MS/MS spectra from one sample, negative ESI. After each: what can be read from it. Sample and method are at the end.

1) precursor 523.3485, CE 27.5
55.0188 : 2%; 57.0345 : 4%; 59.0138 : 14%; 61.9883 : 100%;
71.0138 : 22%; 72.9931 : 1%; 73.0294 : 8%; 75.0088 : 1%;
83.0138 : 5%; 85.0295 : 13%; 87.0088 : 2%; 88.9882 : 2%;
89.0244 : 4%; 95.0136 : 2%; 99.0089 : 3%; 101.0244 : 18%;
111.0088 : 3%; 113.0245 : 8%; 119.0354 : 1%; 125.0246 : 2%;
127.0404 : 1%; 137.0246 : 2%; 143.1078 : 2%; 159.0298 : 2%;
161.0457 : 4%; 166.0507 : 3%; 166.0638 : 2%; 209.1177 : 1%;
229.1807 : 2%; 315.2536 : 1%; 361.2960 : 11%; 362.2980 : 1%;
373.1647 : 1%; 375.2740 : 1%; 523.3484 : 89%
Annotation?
The ion is C26H51O10-.

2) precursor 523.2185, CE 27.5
59.0138 : 100% C2H3O2-; 60.0170 : 1%; 61.9883 : 3%; 109.0297 : 1%;
125.0248 : 1%; 137.0240 : 2%; 151.0404 : 1%; 407.0750 : 2%;
505.1502 : 3%; 523.2224 : 2% C26H35O11- precursor
What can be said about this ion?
Ion formula probably C26H35O11-. Confidence 0.65.

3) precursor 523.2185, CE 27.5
59.0138 : 27% C2H3O2-; 61.9881 : 2%; 71.0138 : 18% C3H3O2-; 73.0295 : 5% C3H5O2-;
75.0087 : 2%; 83.0139 : 4% C4H3O2-; 85.0296 : 11% C4H5O2-; 88.9880 : 2%;
89.0244 : 10% C3H5O3-; 99.0089 : 2%; 101.0245 : 14% C4H5O3-; 109.0296 : 8% C6H5O2-;
113.0245 : 6% C5H5O3-; 119.0352 : 5% C4H7O4-; 121.0295 : 14% C7H5O2-; 122.0375 : 14% C7H6O2-•;
123.0452 : 5% C7H7O2-; 135.0453 : 2%; 137.0243 : 4%; 147.0454 : 8% C9H7O2-;
161.0608 : 4%; 165.0557 : 27% C9H9O3-; 179.0713 : 8% C10H11O3-; 191.0715 : 2%;
209.1182 : 2%; 298.1203 : 2%; 313.1440 : 2%; 315.1231 : 3%;
328.1310 : 2%; 343.1552 : 6% C20H23O5- loss of C6H12O6; 346.1419 : 11% C19H22O6-•; 347.1489 : 3%;
361.1656 : 99% C20H25O6- loss of C6H10O5; 362.1695 : 8%; 505.1508 : 2%; 523.2186 : 100% C26H35O11- precursor
Which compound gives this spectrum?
Tentatively Secoisolariciresinol monoglucoside, COc1cc(CC(CO)C(COC2OC(CO)C(O)C(O)C2O)Cc2ccc(O)c(OC)c2)ccc1O or a related isomer (C26H36O11, [M-H]-). Likely class: Lignan glycosides. Confidence 0.57.
Structure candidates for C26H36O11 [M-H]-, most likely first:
Secoisolariciresinol monoglucoside, COc1cc(CC(CO)C(COC2OC(CO)C(O)C(O)C2O)Cc2ccc(O)c(OC)c2)ccc1O: 0.57
not listed: 0.43

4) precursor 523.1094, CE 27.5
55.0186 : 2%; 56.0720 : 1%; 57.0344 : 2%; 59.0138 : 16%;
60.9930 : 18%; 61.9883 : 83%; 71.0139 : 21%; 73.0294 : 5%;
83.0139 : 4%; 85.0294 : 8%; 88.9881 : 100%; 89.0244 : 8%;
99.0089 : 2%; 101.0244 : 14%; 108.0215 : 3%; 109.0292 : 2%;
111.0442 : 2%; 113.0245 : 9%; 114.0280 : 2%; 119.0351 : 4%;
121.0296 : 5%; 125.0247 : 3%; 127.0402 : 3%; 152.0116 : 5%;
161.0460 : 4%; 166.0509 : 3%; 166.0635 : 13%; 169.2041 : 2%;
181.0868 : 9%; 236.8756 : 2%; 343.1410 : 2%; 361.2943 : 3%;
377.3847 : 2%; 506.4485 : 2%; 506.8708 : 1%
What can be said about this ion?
Low-mass fragments fit 113.0245 C5H5O3-, 101.0244 C4H5O3-, 89.0244 C3H5O3-, 85.0294 C4H5O2-, 71.0139 C3H3O2-, 59.0138 C2H3O2-.

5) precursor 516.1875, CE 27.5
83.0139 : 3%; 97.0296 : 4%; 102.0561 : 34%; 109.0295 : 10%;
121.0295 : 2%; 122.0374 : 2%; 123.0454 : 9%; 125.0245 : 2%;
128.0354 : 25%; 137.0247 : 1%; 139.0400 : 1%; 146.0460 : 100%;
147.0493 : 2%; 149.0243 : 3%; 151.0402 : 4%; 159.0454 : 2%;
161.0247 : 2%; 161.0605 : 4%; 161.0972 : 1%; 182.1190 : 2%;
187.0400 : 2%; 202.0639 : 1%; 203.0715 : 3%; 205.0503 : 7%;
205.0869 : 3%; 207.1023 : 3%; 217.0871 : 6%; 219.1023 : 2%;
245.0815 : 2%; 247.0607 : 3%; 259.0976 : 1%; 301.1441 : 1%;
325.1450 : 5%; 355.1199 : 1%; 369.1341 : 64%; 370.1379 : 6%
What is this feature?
Candidate ion formulas, none certain: C26H30NO10- 0.89. If right, neutral C26H31NO10, [M-H]-. Under C26H30NO10-: peaks explained: 369.1341 C21H21O6-, 325.1450 C20H21O4-, 217.0871 C13H13O3-, 205.0503 C11H9O4-, 151.0402 C8H7O3-, 146.0460 C5H8NO4-, 128.0354 C5H6NO3-, 123.0454 C7H7O2-, 109.0295 C6H5O2-, 102.0561 C4H8NO2-.

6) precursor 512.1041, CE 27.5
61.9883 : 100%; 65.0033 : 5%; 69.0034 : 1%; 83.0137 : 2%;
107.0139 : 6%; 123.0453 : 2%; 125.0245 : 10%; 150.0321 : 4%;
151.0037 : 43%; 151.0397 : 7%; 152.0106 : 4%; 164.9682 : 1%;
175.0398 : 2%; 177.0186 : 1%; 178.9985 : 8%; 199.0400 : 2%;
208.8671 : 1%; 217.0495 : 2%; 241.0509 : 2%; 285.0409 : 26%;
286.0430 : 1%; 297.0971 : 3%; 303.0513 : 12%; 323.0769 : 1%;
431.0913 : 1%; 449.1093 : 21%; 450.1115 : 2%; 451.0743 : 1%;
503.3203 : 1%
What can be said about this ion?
Low-mass fragments fit 125.0245 C6H5O3-.

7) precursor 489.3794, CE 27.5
59.0138 : 100% C2H3O2-; 60.0171 : 1%; 91.0400 : 1%; 355.3228 : 2%
What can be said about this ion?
Ion formula probably C27H53O7-. Confidence 0.78.

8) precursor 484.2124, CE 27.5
58.0298 : 11% C2H4NO-; 61.9882 : 8%; 74.0247 : 28% C2H4NO2-; 82.0298 : 5% C4H4NO-;
86.0248 : 13% C3H4NO2-; 87.0564 : 10% C3H7N2O-; 88.0404 : 3%; 97.0408 : 4% C4H5N2O-;
99.0564 : 23% C4H7N2O-; 102.0560 : 5% C4H8NO2-; 112.0402 : 3%; 123.0568 : 3%;
127.0515 : 5% C5H7N2O2-; 128.0354 : 76% C5H6NO3-; 135.0565 : 4% C7H7N2O-; 135.0812 : 6% C9H11O-;
137.0722 : 4%; 141.0667 : 6% C6H9N2O2-; 143.0462 : 96% C5H7N2O3-; 145.0615 : 3%;
146.0461 : 8% C5H8NO4-; 153.0670 : 7% C7H9N2O2-; 160.0074 : 32% C5H6NO3S-; 167.0455 : 7% C7H7N2O3-;
167.0823 : 4% C8H11N2O2-; 177.0338 : 10% C5H9N2O3S-; 179.0462 : 22% C8H7N2O3-; 181.0609 : 4%;
197.0564 : 4%; 210.0884 : 21% C9H12N3O3-; 254.0784 : 34% C10H12N3O5-; 272.0884 : 52% C10H14N3O6-;
288.0660 : 17% C10H14N3O5S- loss of C12H20O2; 306.0764 : 100% C10H16N3O6S- loss of C12H18O; 307.0787 : 8%; 484.2071 : 6%
Which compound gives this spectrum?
C22H34N3O7S-; most likely C22H35N3O7S as [M-H]-. No structure assigned. Likely class: Carboxylic acids and derivatives. Confidence 0.75.

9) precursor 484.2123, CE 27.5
58.0298 : 13% C2H4NO-; 74.0248 : 25% C2H4NO2-; 82.0297 : 3%; 86.0248 : 9% C3H4NO2-;
87.0562 : 5% C3H7N2O-; 97.0406 : 4%; 99.0564 : 20% C4H7N2O-; 101.0722 : 3%;
102.0561 : 4%; 109.0407 : 4%; 123.0816 : 4%; 125.0358 : 5% C5H5N2O2-;
127.0511 : 4% C5H7N2O2-; 128.0354 : 61% C5H6NO3-; 135.0564 : 6% C7H7N2O-; 135.0809 : 3%;
141.0667 : 7% C6H9N2O2-; 143.0462 : 91% C5H7N2O3-; 145.0616 : 4% C5H9N2O3-; 146.0457 : 8% C5H8NO4-;
153.0668 : 7% C7H9N2O2-; 160.0072 : 28% C5H6NO3S-; 166.0978 : 4%; 167.0459 : 5% C7H7N2O3-;
167.0819 : 3%; 177.0340 : 11%; 179.0462 : 22% C8H7N2O3-; 185.0563 : 4% C7H9N2O4-;
197.0570 : 5% C8H9N2O4-; 210.0881 : 16% C9H12N3O3-; 254.0784 : 31% C10H12N3O5-; 272.0888 : 44% C10H14N3O6-;
288.0663 : 14% C10H14N3O5S- loss of C12H20O2; 306.0765 : 100% C10H16N3O6S- loss of C12H18O; 307.0787 : 5%; 484.2112 : 5% C22H34N3O7S- precursor
Identity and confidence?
C22H34N3O7S-; most likely C22H35N3O7S as [M-H]-. No structure assigned. Likely class: Carboxylic acids and derivatives. Confidence 0.75.

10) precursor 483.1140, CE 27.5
59.0137 : 2% C2H3O2-; 70.0299 : 2%; 71.0138 : 6% C3H3O2-; 75.0087 : 3% C2H3O3-;
83.0139 : 2% C4H3O2-; 85.0295 : 5% C4H5O2-; 87.0088 : 2% C3H3O3-; 95.0138 : 2% C5H3O2-;
101.0245 : 2% C4H5O3-; 107.0140 : 7%; 111.0087 : 5% C5H3O3-; 113.0247 : 4% C5H5O3-;
123.0088 : 12%; 124.0168 : 3%; 125.0245 : 32% C6H5O3-; 127.0039 : 1% C5H3O4-;
136.9883 : 3%; 139.0038 : 23%; 139.0402 : 2% C7H7O3-; 140.0116 : 13% C6H4O4-•;
141.0195 : 3% C6H5O4-; 151.0037 : 7%; 153.0192 : 4% C7H5O4-; 154.0271 : 14% C7H6O4-•;
155.0352 : 4% C7H7O4-; 161.0249 : 3% C9H5O3-; 168.0064 : 10% C7H4O5-•; 169.0142 : 33% C7H5O5-;
169.0508 : 7% C8H9O4-; 183.0298 : 10% C8H7O5-; 285.0618 : 3% C12H13O8- loss of C9H10O5; 297.0614 : 2% C13H13O8- loss of C8H10O5;
313.0565 : 8% C13H13O9- loss of C8H10O4; 327.0729 : 5% C14H15O9- loss of C7H8O4; 331.0680 : 2% C13H15O10- loss of C8H8O3; 483.1149 : 100% C21H23O13- precursor
Identity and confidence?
Tentatively COc1cc(OC2OC(COC(=O)c3cc(O)c(O)c(O)c3)C(O)C(O)C2O)cc(O)c1OC or a related isomer (C21H24O13, [M-H]-). Likely class: Organooxygen compounds. Confidence 0.52.
Structure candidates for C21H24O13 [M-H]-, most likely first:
COc1cc(OC2OC(COC(=O)c3cc(O)c(O)c(O)c3)C(O)C(O)C2O)cc(O)c1OC: 0.07
COc1cc(OC2OC(COC(=O)c3cc(O)c(O)c(O)c3)C(O)C(O)C2O)cc(OC)c1O: 0.03
not listed: 0.90

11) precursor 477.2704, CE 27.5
57.0346 : 2%; 59.0138 : 100% C2H3O2-; 61.9883 : 38%; 71.0138 : 9% C3H3O2-;
73.0296 : 3%; 83.0140 : 3%; 85.0294 : 5% C4H5O2-; 88.9882 : 1%;
89.0244 : 3%; 99.0088 : 2%; 101.0244 : 7% C4H5O3-; 109.0294 : 6% C6H5O2-;
113.0245 : 5% C5H5O3-; 123.0453 : 5% C7H7O2-; 125.0245 : 7% C6H5O3-; 135.0452 : 2%;
137.0244 : 5% C7H5O3-; 149.0248 : 2%; 151.0406 : 2%; 161.0459 : 9% C6H9O5-;
161.0609 : 2%; 163.0032 : 3%; 179.0354 : 2%; 203.0715 : 3%;
205.0513 : 2%; 245.0811 : 5%; 271.0619 : 2%; 289.0717 : 33%;
300.0279 : 2%; 301.0708 : 3%; 315.0511 : 2%; 315.1342 : 2%;
361.0950 : 2%; 417.2489 : 21% C21H37O8- loss of C2H4O2; 418.2537 : 2%; 445.1159 : 3%
Identity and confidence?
Ion formula probably C23H41O10-. Confidence 0.59.

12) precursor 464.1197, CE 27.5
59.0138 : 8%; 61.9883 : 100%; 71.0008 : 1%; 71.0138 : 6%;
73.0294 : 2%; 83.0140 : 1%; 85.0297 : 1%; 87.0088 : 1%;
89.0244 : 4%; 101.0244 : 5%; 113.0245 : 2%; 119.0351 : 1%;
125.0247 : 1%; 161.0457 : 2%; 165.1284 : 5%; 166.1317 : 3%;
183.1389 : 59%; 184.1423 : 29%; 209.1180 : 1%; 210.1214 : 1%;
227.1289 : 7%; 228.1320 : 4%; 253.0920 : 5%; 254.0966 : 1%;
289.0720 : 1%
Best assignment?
Low-mass fragments fit 165.1284 C11H17O-, 101.0244 C4H5O3-, 71.0138 C3H3O2-, 59.0138 C2H3O2-.

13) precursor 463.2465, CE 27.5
59.0137 : 1%; 78.9591 : 8% O3P-; 110.9854 : 6% CH4O4P-; 113.0973 : 2%;
167.0116 : 3%; 179.1442 : 1%; 185.0220 : 5% C4H10O6P-; 195.1389 : 14% C12H19O2-;
196.1422 : 1%; 277.2170 : 15% C18H29O2- loss of C4H11O6P; 278.2198 : 1%; 295.2277 : 100% C18H31O3- loss of C4H9O5P;
296.2312 : 9%; 463.2466 : 18% C22H40O8P- precursor
Identity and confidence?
C22H40O8P-; most likely C22H41O8P as [M-H]-. No structure assigned. Likely class: Glycerophospholipids. Confidence 0.84.
Structure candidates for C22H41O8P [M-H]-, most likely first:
CCCCCC1OC1CC=CCCCCCCCC(=O)OCC(O)COP(=O)(O)OC (in silico): 0.17
CCCCCC(O)C=CC=CCCCCCCCC(=O)OC(CO)COP(=O)(O)OC (in silico): 0.03
not listed: 0.80

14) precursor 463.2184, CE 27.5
55.0187 : 4%; 57.0344 : 4% C3H5O-; 59.0138 : 25% C2H3O2-; 61.9883 : 8%;
71.0138 : 59% C3H3O2-; 73.0295 : 22% C3H5O2-; 75.0087 : 4% C2H3O3-; 83.0139 : 8% C4H3O2-;
85.0295 : 29% C4H5O2-; 87.0086 : 3%; 89.0245 : 17% C3H5O3-; 95.0139 : 5% C5H3O2-;
97.0295 : 4% C5H5O2-; 99.0088 : 14% C4H3O3-; 101.0244 : 43% C4H5O3-; 113.0245 : 21% C5H5O3-;
125.0247 : 6% C6H5O3-; 149.0452 : 4% C5H9O5-; 151.0036 : 11%; 159.0303 : 5% C6H7O5-;
161.0248 : 12% C9H5O3-; 161.0454 : 30% C6H9O5-; 178.9983 : 6%; 209.1186 : 5% C12H17O3-;
227.0343 : 4%; 227.1286 : 5% C12H19O4-; 243.0295 : 11% C13H7O5-; 255.0298 : 24%;
271.0247 : 52%; 272.0299 : 5%; 300.0273 : 88%; 301.0346 : 49%;
329.1505 : 7%; 331.1760 : 35% C16H27O7- loss of C5H8O4; 332.1808 : 4%; 463.2183 : 100% C21H35O11- precursor
What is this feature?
C21H35O11-; most likely C21H36O11 as [M-H]-. No structure assigned. Confidence 0.98.

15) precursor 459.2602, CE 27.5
59.0138 : 100% C2H3O2-; 61.9884 : 3%; 71.0138 : 5% C3H3O2-; 73.0294 : 1%;
83.0140 : 1%; 85.0296 : 3%; 89.0245 : 4% C3H5O3-; 101.0244 : 4%;
113.0247 : 3%; 119.0352 : 1%; 125.0244 : 5% C6H5O3-; 137.0246 : 2%;
151.0037 : 3%; 161.0456 : 3%; 169.0141 : 3%; 178.9987 : 1%;
317.0306 : 5%; 318.0342 : 1%; 399.2389 : 3%; 423.2229 : 3%
Which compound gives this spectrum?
C23H39O9-; most likely C23H40O9 as [M-H]-. No structure assigned. Confidence 0.73.

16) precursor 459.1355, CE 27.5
59.0137 : 1%; 72.0090 : 1%; 73.0295 : 42% C3H5O2-; 89.0244 : 1%;
99.0089 : 5% C4H3O3-; 117.0194 : 100% C4H5O4-; 118.0227 : 1%; 118.0514 : 5%;
159.0297 : 1%; 233.7760 : 1%; 341.1084 : 1%; 403.2461 : 1%
What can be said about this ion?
Ion formula probably C16H27O15-. Confidence 0.76.

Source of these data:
Species named by the depositors: Saraca dives
Mass spectrometer: Q Exactive
Dataset: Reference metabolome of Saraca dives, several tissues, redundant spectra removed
